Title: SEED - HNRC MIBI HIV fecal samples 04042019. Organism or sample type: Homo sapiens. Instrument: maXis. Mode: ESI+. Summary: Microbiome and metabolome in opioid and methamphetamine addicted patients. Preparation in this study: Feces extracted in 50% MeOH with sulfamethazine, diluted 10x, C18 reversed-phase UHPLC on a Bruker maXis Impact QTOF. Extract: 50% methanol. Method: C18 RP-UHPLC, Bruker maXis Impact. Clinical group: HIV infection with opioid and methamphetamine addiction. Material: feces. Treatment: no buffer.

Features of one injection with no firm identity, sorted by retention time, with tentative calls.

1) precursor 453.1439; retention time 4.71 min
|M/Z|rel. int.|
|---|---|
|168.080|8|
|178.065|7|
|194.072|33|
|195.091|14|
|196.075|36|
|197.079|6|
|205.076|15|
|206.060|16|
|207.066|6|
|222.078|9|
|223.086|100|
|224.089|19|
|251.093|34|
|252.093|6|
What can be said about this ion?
Tentatively CCCCc1nc(Cl)c(C(=O)O)n1Cc1ccc(-c2ccc(O)cc2-c2nn[nH]n2)cc1 or a related isomer (C22H21ClN6O3, [M+H]+). Class: Benzene and substituted derivatives.
Structure candidates for C22H21ClN6O3 [M+H]+, most likely first: CCCCc1nc(Cl)c(C(=O)O)n1Cc1ccc(-c2ccccc2-c2nn[nH]n2)c(O)c1 (in silico) (0.09); CCCCc1nc(Cl)c(C(=O)O)n1Cc1ccc(-c2ccc(O)cc2-c2nn[nH]n2)cc1 (0.08); CCCCc1nc(Cl)c(C(=O)O)n1Cc1ccc(-c2cc(O)ccc2-c2nn[nH]n2)cc1 (in silico) (0.04); not listed (0.79)
Annotated peaks: 168.080 C12H10N+; 178.065 C13H8N+; 194.072 C11H13ClN+; 195.091 C13H11N2+; 196.075 C13H10NO+; 206.060 C14H8NO+; 222.078 C11H13ClN3+; 223.086 C14H11N2O+

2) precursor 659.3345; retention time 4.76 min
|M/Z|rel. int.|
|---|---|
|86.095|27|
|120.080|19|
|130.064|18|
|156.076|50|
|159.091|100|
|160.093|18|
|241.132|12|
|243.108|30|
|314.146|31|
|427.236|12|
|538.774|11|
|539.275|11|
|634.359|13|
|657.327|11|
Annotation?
By mass alone: 159.091 C10H11N2+, 156.076 C6H10N3O2+, 130.064 C9H8N+, 120.080 C8H10N+, 86.095 C5H12N+. Commonly read as 159.091 (tryptophan immonium), 130.064 (indole methylene), 120.080 (phenylalanine immonium), though other structures fit.

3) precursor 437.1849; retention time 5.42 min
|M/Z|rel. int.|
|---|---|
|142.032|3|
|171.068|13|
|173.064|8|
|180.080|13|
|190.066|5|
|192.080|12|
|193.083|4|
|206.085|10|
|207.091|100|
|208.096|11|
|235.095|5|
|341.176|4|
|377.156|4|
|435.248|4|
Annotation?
Tentatively CCCCc1nc(Cl)c(COC)n1Cc1ccc(-c2ccccc2-c2nn[nH]n2)cc1 (C23H25ClN6O, [M+H]+). Class: Azoles.
Structure candidates for C23H25ClN6O [M+H]+, most likely first: CCCCc1nc(Cl)c(COC)n1Cc1ccc(-c2ccccc2-c2nn[nH]n2)cc1 (0.60); not listed (0.40)
Annotated peaks: 171.068 C8H12ClN2+; 180.080 C13H10N+; 192.080 C14H10N+; 206.085 C13H15Cl+•; 207.091 C14H11N2+; 235.095 C14H11N4+

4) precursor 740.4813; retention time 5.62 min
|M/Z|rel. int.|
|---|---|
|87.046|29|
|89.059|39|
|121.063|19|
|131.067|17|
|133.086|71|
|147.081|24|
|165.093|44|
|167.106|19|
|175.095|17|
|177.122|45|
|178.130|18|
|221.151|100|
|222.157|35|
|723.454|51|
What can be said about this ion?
Precursor loses NH3 to 723.454. By mass alone: 133.086 C6H13O3+, 89.059 C4H9O2+. Commonly read as 133.086 (polyethylene glycol unit), 89.059 (polyethylene glycol unit), though other structures fit.

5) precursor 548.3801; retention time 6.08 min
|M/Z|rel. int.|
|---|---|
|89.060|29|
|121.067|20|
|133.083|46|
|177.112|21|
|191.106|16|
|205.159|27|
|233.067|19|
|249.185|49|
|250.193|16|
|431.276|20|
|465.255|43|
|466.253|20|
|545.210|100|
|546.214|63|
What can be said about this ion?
Composition C28H54NO9+; not identified further. A better scan would help confirm this. Some main peaks are unassigned, so the spectrum may be mixed.

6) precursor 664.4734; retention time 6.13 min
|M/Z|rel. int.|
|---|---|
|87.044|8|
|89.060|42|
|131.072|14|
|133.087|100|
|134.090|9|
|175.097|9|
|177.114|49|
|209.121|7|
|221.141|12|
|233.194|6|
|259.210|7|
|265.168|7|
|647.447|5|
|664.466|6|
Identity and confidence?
By mass alone: 89.060 C4H9O2+, 87.044 C4H7O2+. Commonly read as 89.060 (polyethylene glycol unit), though other structures fit.

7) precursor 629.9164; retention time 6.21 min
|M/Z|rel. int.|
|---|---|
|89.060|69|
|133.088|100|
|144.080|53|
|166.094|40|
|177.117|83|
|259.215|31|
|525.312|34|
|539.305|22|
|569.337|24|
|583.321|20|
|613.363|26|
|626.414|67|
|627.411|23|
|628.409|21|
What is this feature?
By mass alone: 144.080 C10H10N+, 89.060 C4H9O2+. Commonly read as 89.060 (polyethylene glycol unit), though other structures fit.

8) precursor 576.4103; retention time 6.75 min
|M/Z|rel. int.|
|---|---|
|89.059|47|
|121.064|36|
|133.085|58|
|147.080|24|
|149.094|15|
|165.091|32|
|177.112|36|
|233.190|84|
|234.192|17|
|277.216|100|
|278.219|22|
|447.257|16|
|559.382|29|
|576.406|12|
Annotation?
Tentatively Anapoe-X-114, CC(C)(C)CC(C)(C)c1ccc(OCCOCCOCCOCCOCCOCCOCCOCCO)cc1 (C30H54O9, [M+NH4]+).
Structure candidates for C30H54O9 [M+NH4]+, most likely first: Anapoe-X-114, CC(C)(C)CC(C)(C)c1ccc(OCCOCCOCCOCCOCCOCCOCCOCCO)cc1 (0.51); CCCCCCCCc1ccc(OCCOCCOCCOCCOCCOCCOCCOCCO)cc1 (0.11); not listed (0.38)
Annotated peaks: 89.059 C4H9O2+; 121.064 C8H9O+; 133.085 C6H13O3+; 147.080 C10H11O+; 165.091 C10H13O2+; 177.112 C8H17O4+; 233.190 C16H25O+; 277.216 C18H29O2+; 447.257 C22H39O9+; 559.382 C30H55O9+ (loss of NH3); 576.406 precursor

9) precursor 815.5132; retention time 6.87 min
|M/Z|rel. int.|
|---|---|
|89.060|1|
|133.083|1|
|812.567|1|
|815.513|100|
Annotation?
Composition C41H76NaO14+; not identified further. This ion alone may not settle the call.

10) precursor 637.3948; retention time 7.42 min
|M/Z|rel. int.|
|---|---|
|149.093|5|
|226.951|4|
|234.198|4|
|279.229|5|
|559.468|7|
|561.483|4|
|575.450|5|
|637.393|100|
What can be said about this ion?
Ion formula probably C33H58NaO10+. This ion alone may not settle the call.

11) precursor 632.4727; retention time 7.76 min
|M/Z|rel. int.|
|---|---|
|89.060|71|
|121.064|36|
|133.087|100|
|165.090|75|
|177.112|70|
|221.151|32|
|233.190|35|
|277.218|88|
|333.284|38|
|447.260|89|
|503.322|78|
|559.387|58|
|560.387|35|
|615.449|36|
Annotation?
Composition C34H66NO9+; not identified further. Class: Benzene and substituted derivatives.
Annotated peaks: 121.064 C8H9O+; 165.090 C10H13O2+; 221.151 C14H21O2+; 233.190 C16H25O+; 447.260 C22H39O9+; 503.322 C26H47O9+

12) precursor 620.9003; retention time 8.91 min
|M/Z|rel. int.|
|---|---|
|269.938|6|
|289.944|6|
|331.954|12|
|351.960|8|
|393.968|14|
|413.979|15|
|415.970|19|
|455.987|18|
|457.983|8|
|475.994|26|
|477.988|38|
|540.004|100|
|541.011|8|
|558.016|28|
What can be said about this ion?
Reads as inorganic or metal-containing ion.

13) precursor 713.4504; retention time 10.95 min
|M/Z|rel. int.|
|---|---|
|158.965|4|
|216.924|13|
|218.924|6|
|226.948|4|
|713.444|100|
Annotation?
Ion formula probably C37H62N4NaO8+. A better scan would help confirm this.

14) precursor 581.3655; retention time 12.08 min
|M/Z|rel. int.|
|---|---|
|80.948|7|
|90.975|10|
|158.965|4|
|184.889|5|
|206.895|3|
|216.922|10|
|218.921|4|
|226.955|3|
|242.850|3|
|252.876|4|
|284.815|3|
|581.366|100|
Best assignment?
Composition C30H54NaO9+; not identified further. This ion alone may not settle the call.
